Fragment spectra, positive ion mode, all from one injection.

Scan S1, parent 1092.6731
# top [>60%]
89.059 [C4H9O2+] 133.085 [C6H13O3+]
# high [25-60%]
87.043 [C4H7O2+]
# mid [5-25%]
177.111 [C8H17O4+] 131.070 [C6H11O3+] 117.091 [C6H13O2+] 107.070 [C4H11O3+] 175.096 [C8H15O4+]
# low [<5%]
73.028 901.220 219.877 504.212 69.999 870.035 668.237 123.080 293.139 318.160
Annotation: Tentatively OCCOCCOCCOCCOCCOCCOCCOCCOCCOCCOCCOCCOCCOCCOCCOCCOCCOCCOCCOCCOCCOCCOCCOCCO (C48H98O25, [M+NH4]+). (p = 0.70). Retention 5.3 min.
Structure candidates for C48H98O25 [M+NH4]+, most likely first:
  OCCOCCOCCOCCOCCOCCOCCOCCOCCOCCOCCOCCOCCOCCOCCOCCOCCOCCOCCOCCOCCOCCOCCOCCO 70%
  not listed 30%

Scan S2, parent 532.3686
# top [>60%]
89.059 [C4H9O2+] 133.085 [C6H13O3+]
Annotation: C24H54NO11+; most likely C24H50O11 as [M+NH4]+. No structure assigned. Likely class: Organooxygen compounds. This scan alone may not settle the call. (p = 0.90). Retention 5.6 min.
Structure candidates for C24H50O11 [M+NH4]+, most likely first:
  CC(CO)OCC(C)OCC(C)OCC(C)OCCOCCOCCOCCOCCOCCO (in silico) 8%
  CCCCOCCOCCOCCOCCOCCOCCOCCOCCOCCOCCO 7%
  CCC(C)OCCOCCOCCOCCOCCOCCOCCOCCOCCOCCO 4%
  not listed 81%

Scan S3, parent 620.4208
# top [>60%]
133.085 [C6H13O3+] 89.059 [C4H9O2+]
# high [25-60%]
177.111 [C8H17O4+]
# mid [5-25%]
87.043 [C4H7O2+] 107.070 [C4H11O3+]
# low [<5%]
131.070 [C6H11O3+] 221.137 175.096 189.030 130.085
Annotation: Best ion formula, uncertain: C28H62NO13+. (p = 0.51). Retention 5.8 min.

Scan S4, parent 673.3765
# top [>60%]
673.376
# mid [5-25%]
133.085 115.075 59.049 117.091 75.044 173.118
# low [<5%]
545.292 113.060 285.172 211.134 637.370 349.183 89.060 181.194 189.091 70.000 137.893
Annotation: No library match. Formula: undetermined. Low-mass fragments fit 133.085 C6H13O3+, 117.091 C6H13O2+, 115.075 C6H11O2+, 89.060 C4H9O2+. Retention 7.6 min.

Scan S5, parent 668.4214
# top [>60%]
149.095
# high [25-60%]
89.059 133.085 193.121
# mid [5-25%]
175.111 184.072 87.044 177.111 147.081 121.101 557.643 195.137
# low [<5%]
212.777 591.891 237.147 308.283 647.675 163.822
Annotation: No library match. Candidate ion formulas, none certain: C32H62NO13+ 0.44. Low-mass fragments fit 149.095 C10H13O+, 133.085 C6H13O3+, 121.101 C9H13+, 89.059 C4H9O2+, 87.044 C4H7O2+. Retention 7.6 min.

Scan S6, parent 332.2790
# top [>60%]
87.043 [C4H7O2+]
# high [25-60%]
332.279 [C18H38NO4+ precursor]
# mid [5-25%]
284.257 [C17H34NO2+]
# low [<5%]
246.242 [C14H32NO2+] 164.091
Annotation: Best ion formula, uncertain: C18H38NO4+. (p = 0.65). Retention 8.0 min.

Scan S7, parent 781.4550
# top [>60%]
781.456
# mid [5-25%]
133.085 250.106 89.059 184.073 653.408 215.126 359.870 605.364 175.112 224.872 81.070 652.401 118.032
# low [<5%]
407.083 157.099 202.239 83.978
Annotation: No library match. Formula: undetermined. Low-mass fragments fit 133.085 C6H13O3+, 89.059 C4H9O2+, 81.070 C6H9+. Retention 8.3 min.

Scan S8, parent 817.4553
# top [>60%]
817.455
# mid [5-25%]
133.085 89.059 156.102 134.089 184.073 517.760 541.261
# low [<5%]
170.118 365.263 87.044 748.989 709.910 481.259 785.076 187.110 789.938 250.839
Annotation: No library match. Formula: undetermined. Low-mass fragments fit 156.102 C8H14NO2+, 133.085 C6H13O3+, 89.059 C4H9O2+, 87.044 C4H7O2+. Retention 8.4 min.

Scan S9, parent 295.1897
# top [>60%]
239.127 [C13H19O4+] 295.190 [C17H27O4+ precursor]
# mid [5-25%]
263.163 [C16H23O3+] 277.215 221.116 [C13H17O3+]
# low [<5%]
179.106 [C11H15O2+] 277.180 193.122 133.100 174.938 207.100 57.070 235.169 121.100 151.111
Annotation: C17H27O4+; most likely C17H26O4 as [M+H]+. No structure assigned. (p = 0.80). Retention 9.3 min.
Structure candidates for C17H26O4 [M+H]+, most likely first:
  CC(C)COC(=O)C1C2CC3C1OC(=O)C3(C)C2C(C)C 5%
  CC(C)COC(=O)C1C2CC3C(C(=O)OC31C)C2C(C)C 4%
  CC(C)CC12CCC3C(C)CCC4CC(=O)OC(O1)C43O2 4%
  not listed 87%

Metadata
Source given for the study: environmental samples
Mass spectrometer: LTQ Orbitrap Elite
Material: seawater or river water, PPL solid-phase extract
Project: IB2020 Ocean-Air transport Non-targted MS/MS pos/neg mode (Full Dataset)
